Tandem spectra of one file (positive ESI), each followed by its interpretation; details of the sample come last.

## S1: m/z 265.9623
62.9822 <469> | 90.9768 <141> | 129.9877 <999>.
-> Reads as inorganic or metal-containing ion. Confidence 0.80. Eluted at 8.7 min.

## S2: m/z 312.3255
57.0704 <18> (C4H9+) | 71.0495 <13> (C4H7O+) | 88.0758 <169> (C4H10NO+) | 90.9768 <47> | 107.9668 <49> | 151.1057 <11> | 158.9640 <13> | 184.8894 <11> | 276.3284 <11> | 312.3258 <999> (C20H42NO+ (precursor)).
-> Tentative composition C20H42NO+. Confidence 0.74. Eluted at 8.7 min.
Possible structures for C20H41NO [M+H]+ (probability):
4-hexadecylmorpholine, CCCCCCCCCCCCCCCCN1CCOCC1, p=6%
N-hexadecylbutanamide, CCCCCCCCCCCCCCCCNC(=O)CCC, p=4%
none of these, p=90%

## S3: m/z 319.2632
67.0547 <217> (C5H7+) | 81.0702 <312> (C6H9+) | 93.0701 <290> (C7H9+) | 95.0857 <312> (C7H11+) | 107.0857 <234> (C8H11+) | 121.1013 <458> (C9H13+) | 133.1014 <227> (C10H13+) | 269.2267 <230> (C20H29+ (loss of CH6O2)) | 287.2369 <335> (C20H31O+ (loss of CH4O)) | 319.2632 <999> (C21H35O2+ (precursor)).
-> Tentatively the lipid FA 20:3;O methyl ester (C21H36O3, [M+H-H2O]+). Confidence 0.74. Eluted at 8.7 min.

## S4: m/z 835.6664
71.0734 <44> | 86.0966 <801> (C5H12N+) | 95.0854 <43> (C7H11+) | 146.9819 <999> (C2H5NaO4P+) | 184.0735 <495> | 651.5326 <45> | 652.6041 <303> (C44H78NO2+) | 653.6041 <46> | 776.5860 <133>.
-> Ion C47H93N2NaO6P+, likely [M+Na]+ of C47H93N2O6P; structure open. Likely class: Sphingolipids. Confidence 0.88. Eluted at 8.8 min.

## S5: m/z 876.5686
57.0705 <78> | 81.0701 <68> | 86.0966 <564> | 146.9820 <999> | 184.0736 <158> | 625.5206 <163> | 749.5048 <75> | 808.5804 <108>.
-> Fragments with one fitting formula: 86.0966 C5H12N+, 81.0701 C6H9+, 57.0705 C4H9+. Eluted at 8.8 min.

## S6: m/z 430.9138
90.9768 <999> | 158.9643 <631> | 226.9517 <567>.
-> Reads as salt cluster ion (C6H6O12Na7+). Confidence 0.84. Eluted at 8.8 min.

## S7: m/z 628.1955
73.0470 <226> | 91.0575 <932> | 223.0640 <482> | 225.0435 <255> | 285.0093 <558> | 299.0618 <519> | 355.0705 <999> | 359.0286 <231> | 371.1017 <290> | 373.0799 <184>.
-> Reads as siloxane background ion. Confidence 0.95. Eluted at 8.8 min.

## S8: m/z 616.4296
86.0966 <180> (C5H12N+) | 89.0598 <55> | 104.1071 <999> (C5H14NO+) | 146.9816 <151> (C2H5NaO4P+) | 557.3586 <306> (C28H55NaO7P+ (loss of C3H9N)) | 616.4338 <129> (C31H64NNaO7P+ (precursor)).
-> Ion C31H64NNaO7P+, likely [M+Na]+ of C31H64NO7P; structure open. Likely class: Glycerophospholipids. Confidence 0.86. Eluted at 8.8 min.

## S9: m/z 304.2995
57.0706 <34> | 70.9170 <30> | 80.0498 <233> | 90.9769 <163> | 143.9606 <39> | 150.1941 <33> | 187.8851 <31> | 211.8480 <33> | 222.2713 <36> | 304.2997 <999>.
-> Ion formula C21H38N+; adduct and structure open. A better scan would help confirm this. Eluted at 8.8 min.

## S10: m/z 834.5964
57.0705 <63> (C4H9+) | 71.0734 <52> | 71.0859 <53> (C5H11+) | 86.0966 <590> (C5H12N+) | 93.0700 <59> (C7H9+) | 95.0858 <61> (C7H11+) | 146.9820 <999> (C2H5NaO4P+) | 184.0736 <57> | 651.5281 <164> | 652.6202 <66>.
-> Ion C46H86NNaO8P+, likely [M+Na]+ of C46H86NO8P; structure open. Likely class: Glycerophospholipids. Confidence 0.83. Eluted at 8.9 min.

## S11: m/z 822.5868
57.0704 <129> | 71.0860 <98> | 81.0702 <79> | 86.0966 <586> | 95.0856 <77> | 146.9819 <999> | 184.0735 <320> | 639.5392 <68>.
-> Fragments with one fitting formula: 95.0856 C7H11+, 86.0966 C5H12N+, 81.0702 C6H9+, 71.0860 C5H11+, 57.0704 C4H9+. Eluted at 8.9 min.

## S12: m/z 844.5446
57.0705 <63> (C4H9+) | 81.0705 <81> (C6H9+) | 86.0965 <849> (C5H12N+) | 95.0860 <61> (C7H11+) | 146.9818 <677> (C2H5NaO4P+) | 184.0736 <999> | 189.8341 <66> | 547.6205 <58> | 661.4791 <271> | 675.9527 <71>.
-> Tentative composition C46H80NNaO9P+. Likely class: Glycerophospholipids. A better scan would help confirm this. Confidence 0.78. Eluted at 8.9 min.

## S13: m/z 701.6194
105.0698 <489> (C8H9+) | 117.0701 <283> (C9H9+) | 131.0858 <427> (C10H11+) | 145.1010 <182> (C11H13+) | 355.3021 <90> | 384.3264 <999> (C26H42NO+) | 385.3292 <63> | 401.3520 <647> (C26H45N2O+) | 402.3517 <52> | 665.6002 <202> (C44H77N2O2+ (loss of 2 H2O)).
-> Tentative composition C44H81N2O4+. Confidence 0.67. Eluted at 8.9 min.
Possible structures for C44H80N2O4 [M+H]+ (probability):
CCCCCCC(O)CCCCCCCCCCC(=O)NCc1cccc(CNC(=O)CCCCCCCCCCC(O)CCCCCC)c1, p=53%
none of these, p=47%

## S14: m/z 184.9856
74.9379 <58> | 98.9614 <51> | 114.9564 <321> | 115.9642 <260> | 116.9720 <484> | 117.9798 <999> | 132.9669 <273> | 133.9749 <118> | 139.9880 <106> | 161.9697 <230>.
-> Reads as inorganic or metal-containing ion. Confidence 0.80. Eluted at 8.9 min.

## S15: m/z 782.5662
57.0704 <60> (C4H9+) | 67.0549 <63> (C5H7+) | 69.0704 <44> (C5H9+) | 71.0858 <57> (C5H11+) | 85.1015 <91> (C6H13+) | 86.0966 <544> (C5H12N+) | 95.0857 <78> (C7H11+) | 146.9820 <999> (C2H5NaO4P+) | 184.0735 <653> | 599.5012 <169>.
-> Ion C42H82NNaO8P+, likely [M+Na]+ of C42H82NO8P; structure open. Likely class: Glycerophospholipids. Confidence 0.73. Eluted at 8.9 min.
